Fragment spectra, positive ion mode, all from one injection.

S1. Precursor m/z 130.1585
60.046 <1>
71.068 <1>
72.085 <2>
74.102 <3>
86.099 <3>
88.043 <2>
88.077 <4>
88.111 <24> C5H14N+ (loss of C3H6)
89.080 <2>
89.085 <4>
130.159 <100> C8H20N+ precursor
Best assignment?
Ion formula probably C8H20N+. The call may need more than this one scan. (p = 0.80). Observed at 89 s.

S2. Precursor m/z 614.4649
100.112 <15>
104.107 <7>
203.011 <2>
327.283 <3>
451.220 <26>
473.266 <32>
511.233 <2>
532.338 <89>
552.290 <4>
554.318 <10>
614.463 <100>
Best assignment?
Low-mass fragments fit 104.107 C5H14NO+, 100.112 C6H14N+. Observed at 114 s.

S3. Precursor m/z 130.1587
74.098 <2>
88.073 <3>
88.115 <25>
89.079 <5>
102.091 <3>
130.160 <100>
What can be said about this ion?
The ion is C8H20N+. Observed at 128 s.

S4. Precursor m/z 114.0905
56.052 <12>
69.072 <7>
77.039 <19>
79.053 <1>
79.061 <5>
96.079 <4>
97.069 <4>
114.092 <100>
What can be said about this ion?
Ion formula probably C6H12NO+. The call may need more than this one scan. Observed at 169 s.

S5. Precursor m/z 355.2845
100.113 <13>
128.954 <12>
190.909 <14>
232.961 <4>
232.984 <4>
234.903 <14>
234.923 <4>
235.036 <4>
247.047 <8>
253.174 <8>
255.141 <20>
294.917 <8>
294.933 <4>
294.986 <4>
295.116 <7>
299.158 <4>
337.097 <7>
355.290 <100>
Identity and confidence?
Low-mass fragments fit 100.113 C6H14N+. Observed at 353 s.

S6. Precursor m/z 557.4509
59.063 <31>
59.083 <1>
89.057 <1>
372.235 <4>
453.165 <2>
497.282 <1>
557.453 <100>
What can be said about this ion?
The ion is C31H61N2O6+. This ion alone may not settle the call. Observed at 354 s.

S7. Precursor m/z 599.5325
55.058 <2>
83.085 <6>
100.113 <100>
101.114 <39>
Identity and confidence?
Low-mass fragments fit 100.113 C6H14N+, 83.085 C6H11+. Observed at 355 s.

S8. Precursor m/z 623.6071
59.064 <6>
97.076 <6> C5H9N2+
236.241 <16>
506.494 <100> C33H64NO2+ (loss of C6H15NO)
Best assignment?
Ion formula probably C39H79N2O3+. (p = 0.83). Observed at 393 s.

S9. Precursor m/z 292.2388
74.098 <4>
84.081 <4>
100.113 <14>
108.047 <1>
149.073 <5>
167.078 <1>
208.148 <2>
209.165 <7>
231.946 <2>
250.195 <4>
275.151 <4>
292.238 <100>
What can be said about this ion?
Low-mass fragments fit 100.113 C6H14N+, 84.081 C5H10N+, 74.098 C4H12N+. Often a marker: 84.081 (lysine or pipecolate immonium); isomers are possible. Observed at 419 s.

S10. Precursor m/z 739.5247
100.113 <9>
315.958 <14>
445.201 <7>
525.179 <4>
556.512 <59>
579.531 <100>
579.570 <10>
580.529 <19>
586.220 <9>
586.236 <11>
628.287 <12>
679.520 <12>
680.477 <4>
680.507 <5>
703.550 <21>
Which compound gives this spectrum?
Mass differences fit HCl to 703.550. Low-mass fragments fit 100.113 C6H14N+. Observed at 438 s.

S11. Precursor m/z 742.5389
120.964 <1>
164.004 <2>
469.357 <1>
579.523 <4>
579.547 <2>
601.516 <11> C37H70NaO4+ (loss of C2H8NO4P)
689.492 <3>
699.478 <13>
707.524 <6>
742.538 <100> C39H78NNaO8P+ precursor
Identity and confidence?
Tentatively the lipid PE 34:0 (C39H78NO8P, [M+Na]+). This ion alone may not settle the call. (p = 0.62). Observed at 452 s.

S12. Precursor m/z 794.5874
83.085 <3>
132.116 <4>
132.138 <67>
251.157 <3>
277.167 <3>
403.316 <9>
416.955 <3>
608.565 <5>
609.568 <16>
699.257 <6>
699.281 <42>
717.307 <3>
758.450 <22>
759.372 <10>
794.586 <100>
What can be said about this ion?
Low-mass fragments fit 132.138 C7H18NO+, 83.085 C6H11+. Observed at 456 s.

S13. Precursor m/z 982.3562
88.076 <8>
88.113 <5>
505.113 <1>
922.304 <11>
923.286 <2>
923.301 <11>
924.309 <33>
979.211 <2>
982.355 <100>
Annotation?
Low-mass fragments fit 88.113 C5H14N+, 88.076 C4H10NO+. Observed at 625 s.

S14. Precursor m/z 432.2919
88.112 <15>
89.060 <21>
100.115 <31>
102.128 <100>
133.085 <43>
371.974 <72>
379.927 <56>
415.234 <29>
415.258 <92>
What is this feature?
Low-mass fragments fit 102.128 C6H16N+, 89.060 C4H9O2+, 88.112 C5H14N+. Often a marker: 89.060 (polyethylene glycol unit); isomers are possible. Observed at 644 s.

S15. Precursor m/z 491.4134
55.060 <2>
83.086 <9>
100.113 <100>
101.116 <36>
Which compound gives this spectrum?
Low-mass fragments fit 100.113 C6H14N+, 83.086 C6H11+. Observed at 899 s.

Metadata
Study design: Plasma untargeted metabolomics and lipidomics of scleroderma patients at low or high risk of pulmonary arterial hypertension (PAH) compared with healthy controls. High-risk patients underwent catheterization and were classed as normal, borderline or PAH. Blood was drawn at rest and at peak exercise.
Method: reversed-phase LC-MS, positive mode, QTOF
Run type: standard
Material: lipid standards
Data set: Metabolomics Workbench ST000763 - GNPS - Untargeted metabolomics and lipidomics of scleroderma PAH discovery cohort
